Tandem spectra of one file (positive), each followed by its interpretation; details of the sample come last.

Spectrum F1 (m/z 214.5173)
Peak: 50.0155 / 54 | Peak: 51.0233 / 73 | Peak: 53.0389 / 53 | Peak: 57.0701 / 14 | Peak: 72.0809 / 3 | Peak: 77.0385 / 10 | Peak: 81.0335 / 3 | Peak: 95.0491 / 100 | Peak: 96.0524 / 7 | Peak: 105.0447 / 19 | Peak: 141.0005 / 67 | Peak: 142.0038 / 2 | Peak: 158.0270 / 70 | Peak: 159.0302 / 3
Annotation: No formula scored well. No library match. Retention 1.6 min.

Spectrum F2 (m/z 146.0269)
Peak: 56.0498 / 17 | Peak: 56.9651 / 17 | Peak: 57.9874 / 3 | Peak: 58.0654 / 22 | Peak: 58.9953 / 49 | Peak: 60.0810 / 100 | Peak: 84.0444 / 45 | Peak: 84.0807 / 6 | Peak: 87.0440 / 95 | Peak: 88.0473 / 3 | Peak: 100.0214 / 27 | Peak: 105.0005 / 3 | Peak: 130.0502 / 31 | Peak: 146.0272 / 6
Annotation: Tentative composition C5H8NO2S+. Possibly formed in the source. Retention 1.3 min.
Peak formulas, by exact mass: 56.0498 = C3H6N+ (loss of C2H2O2S) | 58.0654 = C3H8N+ (loss of C2O2S) | 58.9953 = C2H3S+ (loss of C3H5NO2) | 84.0444 = C4H6NO+ (loss of CH2OS) | 87.0440 = C4H7O2+ (loss of CHNS) | 100.0214 = C4H6NS+ (loss of CH2O2) | 146.0272 = precursor

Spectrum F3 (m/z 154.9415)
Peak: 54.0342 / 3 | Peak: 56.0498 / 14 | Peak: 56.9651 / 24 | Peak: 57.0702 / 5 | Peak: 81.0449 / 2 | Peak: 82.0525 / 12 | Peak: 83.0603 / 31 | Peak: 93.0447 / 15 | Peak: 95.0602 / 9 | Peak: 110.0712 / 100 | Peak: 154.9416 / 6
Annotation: Precursor loses H3PO4 to 56.9651. No formula scored well. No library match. Retention 1.1 min.

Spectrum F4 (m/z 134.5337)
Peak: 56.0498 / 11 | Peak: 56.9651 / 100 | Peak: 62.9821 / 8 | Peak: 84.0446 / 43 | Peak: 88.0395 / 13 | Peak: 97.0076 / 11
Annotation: No formula scored well. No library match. Retention 1.5 min.

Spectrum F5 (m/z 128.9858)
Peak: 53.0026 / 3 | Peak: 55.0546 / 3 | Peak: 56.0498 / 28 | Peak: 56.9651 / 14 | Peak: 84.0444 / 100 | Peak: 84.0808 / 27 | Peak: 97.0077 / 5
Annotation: No formula scored well. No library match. Retention 1.6 min.

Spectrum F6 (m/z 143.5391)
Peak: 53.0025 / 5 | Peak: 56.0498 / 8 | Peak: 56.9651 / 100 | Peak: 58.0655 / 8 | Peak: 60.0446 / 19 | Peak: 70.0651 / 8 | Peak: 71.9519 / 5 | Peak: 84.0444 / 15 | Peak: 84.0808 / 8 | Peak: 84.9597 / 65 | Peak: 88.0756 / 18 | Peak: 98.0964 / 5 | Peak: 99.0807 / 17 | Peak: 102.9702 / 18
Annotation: No formula scored well. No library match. Retention 1.5 min.

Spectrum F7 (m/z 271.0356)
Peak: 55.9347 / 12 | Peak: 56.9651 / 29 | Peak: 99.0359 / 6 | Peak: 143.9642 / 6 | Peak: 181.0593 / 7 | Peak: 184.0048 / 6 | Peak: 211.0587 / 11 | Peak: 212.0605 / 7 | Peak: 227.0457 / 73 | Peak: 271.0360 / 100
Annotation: Tentative composition C8H12N2NaO5S+. Retention 1.8 min.
Peak formulas, by exact mass: 181.0593 = C6H10N2NaO3+ (loss of C2H2O2S) | 227.0457 = C7H12N2NaO3S+ (loss of CO2) | 271.0360 = precursor

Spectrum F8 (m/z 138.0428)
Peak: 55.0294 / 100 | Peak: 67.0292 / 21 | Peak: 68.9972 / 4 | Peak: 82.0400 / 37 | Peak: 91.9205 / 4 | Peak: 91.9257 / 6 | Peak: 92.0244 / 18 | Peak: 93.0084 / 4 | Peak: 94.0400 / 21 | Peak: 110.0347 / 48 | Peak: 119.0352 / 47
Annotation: Small ions: 110.0347 C4H4N3O+, 94.0400 C4H4N3+, 92.0244 C4H2N3+, 82.0400 C3H4N3+, 67.0292 C3H3N2+, 55.0294 C2H3N2+. No formula scored well. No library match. Retention 1.7 min.

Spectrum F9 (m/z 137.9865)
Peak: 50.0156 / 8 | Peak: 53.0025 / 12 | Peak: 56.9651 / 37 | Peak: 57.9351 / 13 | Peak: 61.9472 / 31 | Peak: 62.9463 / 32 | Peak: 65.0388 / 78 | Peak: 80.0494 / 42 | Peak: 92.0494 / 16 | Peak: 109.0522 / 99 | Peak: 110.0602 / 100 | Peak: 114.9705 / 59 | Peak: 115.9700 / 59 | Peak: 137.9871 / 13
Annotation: No formula scored well. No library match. Retention 0.4 min.

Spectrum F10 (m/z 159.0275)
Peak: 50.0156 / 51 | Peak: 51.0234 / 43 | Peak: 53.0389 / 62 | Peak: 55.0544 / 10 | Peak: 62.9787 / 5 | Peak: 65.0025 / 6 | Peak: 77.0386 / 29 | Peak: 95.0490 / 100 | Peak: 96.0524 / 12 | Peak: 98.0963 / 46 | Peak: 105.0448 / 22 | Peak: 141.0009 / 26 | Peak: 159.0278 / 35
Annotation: Composition C5H4N4NaO+; not identified further. This ion alone may not settle the call. Some main peaks are unassigned, so the spectrum may be mixed. Retention 1.7 min.

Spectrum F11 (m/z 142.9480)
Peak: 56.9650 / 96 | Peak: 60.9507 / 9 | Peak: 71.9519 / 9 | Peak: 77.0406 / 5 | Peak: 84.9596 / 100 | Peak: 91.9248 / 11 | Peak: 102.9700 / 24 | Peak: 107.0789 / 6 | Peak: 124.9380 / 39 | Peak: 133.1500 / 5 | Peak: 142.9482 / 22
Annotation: Likely inorganic or metal-containing ion. Retention 1.1 min.

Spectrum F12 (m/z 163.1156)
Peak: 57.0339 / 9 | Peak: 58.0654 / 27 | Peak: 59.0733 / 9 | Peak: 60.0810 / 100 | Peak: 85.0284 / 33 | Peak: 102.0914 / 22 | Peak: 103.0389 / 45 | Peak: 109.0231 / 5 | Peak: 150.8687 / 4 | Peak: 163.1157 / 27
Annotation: Composition C7H16NO3+; not identified further. Likely class: Organonitrogen compounds. The selected precursor is its M+1 isotope peak. Retention 1.3 min.

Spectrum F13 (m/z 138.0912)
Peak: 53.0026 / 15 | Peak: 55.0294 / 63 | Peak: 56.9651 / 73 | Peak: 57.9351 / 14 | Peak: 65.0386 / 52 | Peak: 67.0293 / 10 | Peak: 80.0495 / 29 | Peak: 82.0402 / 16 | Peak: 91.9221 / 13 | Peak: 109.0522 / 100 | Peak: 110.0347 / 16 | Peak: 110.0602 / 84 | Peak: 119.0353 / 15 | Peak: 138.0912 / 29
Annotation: [M+H]+ of C8H11NO; best candidate, uncertain: p-phenetidine, CCOc1ccc(N)cc1. A better scan would help confirm this. Retention 1.6 min.
Peak formulas, by exact mass: 53.0026 = C3HO+ (loss of C5H11N) | 65.0386 = C5H5+ (loss of C3H7NO) | 80.0495 = C5H6N+ (loss of C3H6O) | 109.0522 = C6H7NO+• | 110.0602 = C6H8NO+ (loss of C2H4) | 138.0912 = precursor
Structure candidates for C8H11NO [M+H]+, most likely first: p-phenetidine, CCOc1ccc(N)cc1: 0.58 | o-phenetidine, CCOc1ccccc1N: 0.05 | other: 0.37

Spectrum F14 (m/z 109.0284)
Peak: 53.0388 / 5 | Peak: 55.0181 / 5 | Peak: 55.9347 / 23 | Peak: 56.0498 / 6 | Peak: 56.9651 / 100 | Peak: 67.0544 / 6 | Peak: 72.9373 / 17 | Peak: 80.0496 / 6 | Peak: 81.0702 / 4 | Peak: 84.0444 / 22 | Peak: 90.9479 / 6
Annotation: Small ions: 53.0388 C4H5+. No formula scored well. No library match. Retention 1.5 min.

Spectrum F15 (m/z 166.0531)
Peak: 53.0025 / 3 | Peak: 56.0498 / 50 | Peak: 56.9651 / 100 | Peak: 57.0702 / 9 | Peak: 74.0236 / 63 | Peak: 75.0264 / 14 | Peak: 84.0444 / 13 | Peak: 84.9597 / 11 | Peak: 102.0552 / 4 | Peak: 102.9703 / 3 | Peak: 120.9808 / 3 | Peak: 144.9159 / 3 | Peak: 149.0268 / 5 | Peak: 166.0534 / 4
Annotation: Composition C5H12NO3S+; not identified further. Likely class: Carboxylic acids and derivatives. Retention 1.5 min.
Peak formulas, by exact mass: 56.0498 = C3H6N+ | 57.0702 = C4H9+ | 74.0236 = C2H4NO2+ (loss of C3H8OS) | 84.0444 = C4H6NO+ (loss of CH6O2S) | 149.0268 = C5H9O3S+ (loss of NH3) | 166.0534 = precursor

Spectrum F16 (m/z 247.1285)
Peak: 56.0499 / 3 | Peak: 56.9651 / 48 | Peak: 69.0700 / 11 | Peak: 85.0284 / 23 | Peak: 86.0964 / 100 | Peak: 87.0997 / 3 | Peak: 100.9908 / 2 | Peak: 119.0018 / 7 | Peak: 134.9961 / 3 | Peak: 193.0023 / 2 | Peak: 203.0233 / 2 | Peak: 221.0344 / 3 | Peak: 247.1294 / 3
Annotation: Tentative composition C10H19N2O5+. Likely class: Carboxylic acids and derivatives. Retention 1.9 min.
Peak formulas, by exact mass: 69.0700 = C5H9+ | 85.0284 = C4H5O2+ | 86.0964 = C5H12N+ | 247.1294 = precursor
Structure candidates for C10H18N2O5 [M+H]+, most likely first: Leu-Asp, CC(C)CC(N)C(=O)NC(CC(=O)O)C(=O)O: 0.09 | Ile-Asp, CCC(C)C(N)C(=O)NC(CC(=O)O)C(=O)O: 0.09 | Asp-Ile, CCC(C)C(NC(=O)C(N)CC(=O)O)C(=O)O: 0.03 | other: 0.79

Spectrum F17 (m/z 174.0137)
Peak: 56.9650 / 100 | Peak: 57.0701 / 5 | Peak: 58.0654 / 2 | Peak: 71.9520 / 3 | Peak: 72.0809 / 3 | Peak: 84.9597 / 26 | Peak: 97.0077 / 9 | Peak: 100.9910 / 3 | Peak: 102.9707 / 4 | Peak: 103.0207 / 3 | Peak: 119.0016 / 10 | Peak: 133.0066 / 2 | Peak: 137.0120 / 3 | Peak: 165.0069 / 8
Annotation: Likely inorganic or metal-containing ion. Retention 1.7 min.

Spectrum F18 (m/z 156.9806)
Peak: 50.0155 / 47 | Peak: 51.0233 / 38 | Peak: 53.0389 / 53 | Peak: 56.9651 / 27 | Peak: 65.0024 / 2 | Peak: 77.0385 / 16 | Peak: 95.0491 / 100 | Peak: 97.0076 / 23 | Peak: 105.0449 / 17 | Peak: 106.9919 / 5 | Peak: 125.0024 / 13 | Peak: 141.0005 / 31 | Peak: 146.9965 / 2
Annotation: No formula scored well. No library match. Retention 1.9 min.

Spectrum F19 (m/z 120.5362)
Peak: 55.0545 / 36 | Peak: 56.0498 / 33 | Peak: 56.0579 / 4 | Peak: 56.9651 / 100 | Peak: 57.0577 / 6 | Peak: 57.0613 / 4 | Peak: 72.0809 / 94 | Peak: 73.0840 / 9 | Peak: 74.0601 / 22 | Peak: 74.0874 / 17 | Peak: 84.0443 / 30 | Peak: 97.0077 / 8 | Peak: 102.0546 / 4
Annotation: No formula scored well. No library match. Retention 1.5 min.

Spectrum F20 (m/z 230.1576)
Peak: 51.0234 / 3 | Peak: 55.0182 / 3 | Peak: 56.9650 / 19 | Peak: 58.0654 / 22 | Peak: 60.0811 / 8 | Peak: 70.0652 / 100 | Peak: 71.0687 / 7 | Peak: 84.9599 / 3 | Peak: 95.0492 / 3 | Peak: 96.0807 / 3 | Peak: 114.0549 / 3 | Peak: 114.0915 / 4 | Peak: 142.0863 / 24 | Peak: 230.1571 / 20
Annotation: Composition C11H21N2O3+; not identified further. The selected precursor is its M+1 isotope peak. Retention 2.3 min.

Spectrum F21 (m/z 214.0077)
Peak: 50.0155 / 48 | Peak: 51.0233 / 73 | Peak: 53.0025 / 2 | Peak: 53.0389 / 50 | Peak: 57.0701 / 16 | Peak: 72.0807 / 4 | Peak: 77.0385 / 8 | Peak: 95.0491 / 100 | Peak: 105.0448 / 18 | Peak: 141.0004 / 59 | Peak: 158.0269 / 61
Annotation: Candidate ion formulas, none certain: C8H9NO2PS+ (86% of fragment height). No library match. Retention 1.0 min.

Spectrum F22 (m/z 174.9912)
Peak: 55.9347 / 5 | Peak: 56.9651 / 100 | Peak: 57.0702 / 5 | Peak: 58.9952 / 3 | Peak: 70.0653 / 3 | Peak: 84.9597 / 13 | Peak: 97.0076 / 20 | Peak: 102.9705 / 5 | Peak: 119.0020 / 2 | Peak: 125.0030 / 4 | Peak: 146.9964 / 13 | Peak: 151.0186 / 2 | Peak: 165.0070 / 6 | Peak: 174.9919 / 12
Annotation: Likely calcium adduct ion: CaC4H7O5+. Retention 1.9 min.

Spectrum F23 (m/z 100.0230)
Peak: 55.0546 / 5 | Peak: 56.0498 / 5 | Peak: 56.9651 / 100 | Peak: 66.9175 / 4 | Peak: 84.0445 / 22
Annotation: No formula scored well. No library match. Retention 1.5 min.

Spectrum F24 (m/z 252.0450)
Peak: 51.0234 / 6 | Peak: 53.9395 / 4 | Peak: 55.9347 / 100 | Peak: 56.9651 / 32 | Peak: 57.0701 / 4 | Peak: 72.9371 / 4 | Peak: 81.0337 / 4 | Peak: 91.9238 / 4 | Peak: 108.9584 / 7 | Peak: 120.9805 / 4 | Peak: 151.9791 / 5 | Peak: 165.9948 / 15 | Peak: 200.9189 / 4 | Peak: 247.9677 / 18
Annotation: Likely inorganic or metal-containing ion. Retention 1.0 min.

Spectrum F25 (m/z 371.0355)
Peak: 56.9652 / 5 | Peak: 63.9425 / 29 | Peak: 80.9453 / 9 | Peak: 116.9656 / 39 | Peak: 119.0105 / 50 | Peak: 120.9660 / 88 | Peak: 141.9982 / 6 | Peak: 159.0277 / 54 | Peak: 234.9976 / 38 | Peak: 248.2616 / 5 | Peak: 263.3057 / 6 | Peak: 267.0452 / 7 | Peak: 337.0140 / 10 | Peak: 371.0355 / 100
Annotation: Composition C10H13N4NaO8P+; not identified further. Retention 1.6 min.

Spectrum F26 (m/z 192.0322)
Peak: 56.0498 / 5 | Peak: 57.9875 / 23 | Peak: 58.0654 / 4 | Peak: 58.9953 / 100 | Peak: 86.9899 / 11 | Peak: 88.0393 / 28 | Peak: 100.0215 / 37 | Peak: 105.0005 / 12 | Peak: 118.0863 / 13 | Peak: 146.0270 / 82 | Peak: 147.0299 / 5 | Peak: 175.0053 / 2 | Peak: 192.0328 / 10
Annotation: [M+H]+ of C6H9NO4S; best candidate, uncertain: 2-methyl-1,3-thiazolidine-2,4-dicarboxylic acid, CC1(C(=O)O)NC(C(=O)O)CS1. Likely class: Carboxylic acids and derivatives. Retention 1.3 min.
Peak formulas, by exact mass: 56.0498 = C3H6N+ | 58.0654 = C3H8N+ | 58.9953 = C2H3S+ | 86.9899 = C3H3OS+ | 88.0393 = C3H6NO2+ | 100.0215 = C4H6NS+ (loss of C2H4O4) | 105.0005 = C3H5O2S+ (loss of C3H5NO2) | 146.0270 = C5H8NO2S+ (loss of CH2O2) | 192.0328 = precursor
Structure candidates for C6H9NO4S [M+H]+, most likely first: 2-methyl-1,3-thiazolidine-2,4-dicarboxylic acid, CC1(C(=O)O)NC(C(=O)O)CS1: 0.59 | 2-(carboxymethyl)-1,3-thiazolidine-4-carboxylic acid, O=C(O)CC1NC(C(=O)O)CS1: 0.06 | thiomorpholine-3,5-dicarboxylic acid, O=C(O)C1CSCC(C(=O)O)N1: 0.06 | thiomorpholine-2,5-dicarboxylic acid, O=C(O)C1CSC(C(=O)O)CN1: 0.05 | 2-methyl-1,3-thiazolidine-2,5-dicarboxylic acid, CC1(C(=O)O)NCC(C(=O)O)S1: 0.04 | other: 0.20

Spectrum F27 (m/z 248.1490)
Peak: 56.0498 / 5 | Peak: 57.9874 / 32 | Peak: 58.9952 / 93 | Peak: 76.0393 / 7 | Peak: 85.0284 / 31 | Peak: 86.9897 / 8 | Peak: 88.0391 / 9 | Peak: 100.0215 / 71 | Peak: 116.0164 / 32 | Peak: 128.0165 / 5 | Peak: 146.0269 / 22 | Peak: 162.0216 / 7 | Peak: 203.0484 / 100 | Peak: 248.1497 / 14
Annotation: Composition C11H22NO5+; not identified further. A better scan would help confirm this. Some main peaks are unassigned, so the spectrum may be mixed. Retention 1.8 min.

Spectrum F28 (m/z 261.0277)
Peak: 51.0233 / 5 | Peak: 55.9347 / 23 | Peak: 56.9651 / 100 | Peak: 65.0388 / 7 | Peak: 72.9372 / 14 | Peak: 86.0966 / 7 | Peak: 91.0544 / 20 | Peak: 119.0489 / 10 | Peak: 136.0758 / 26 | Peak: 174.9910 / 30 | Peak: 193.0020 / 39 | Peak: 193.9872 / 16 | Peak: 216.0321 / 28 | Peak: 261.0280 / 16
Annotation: Small ions: 65.0388 C5H5+, 51.0233 C4H3+. No formula scored well. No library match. Retention 2.0 min.

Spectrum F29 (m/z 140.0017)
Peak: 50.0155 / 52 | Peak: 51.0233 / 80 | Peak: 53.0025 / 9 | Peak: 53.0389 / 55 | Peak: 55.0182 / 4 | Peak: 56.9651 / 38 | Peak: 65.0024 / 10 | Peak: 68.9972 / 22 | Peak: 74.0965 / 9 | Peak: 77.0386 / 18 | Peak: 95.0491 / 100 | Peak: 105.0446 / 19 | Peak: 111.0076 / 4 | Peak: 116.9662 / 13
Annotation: Small ions: 77.0386 C6H5+, 51.0233 C4H3+. No formula scored well. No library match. Retention 1.7 min.

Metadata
Sample origin: Homo sapiens
Mass spectrometer: Q Exactive
Study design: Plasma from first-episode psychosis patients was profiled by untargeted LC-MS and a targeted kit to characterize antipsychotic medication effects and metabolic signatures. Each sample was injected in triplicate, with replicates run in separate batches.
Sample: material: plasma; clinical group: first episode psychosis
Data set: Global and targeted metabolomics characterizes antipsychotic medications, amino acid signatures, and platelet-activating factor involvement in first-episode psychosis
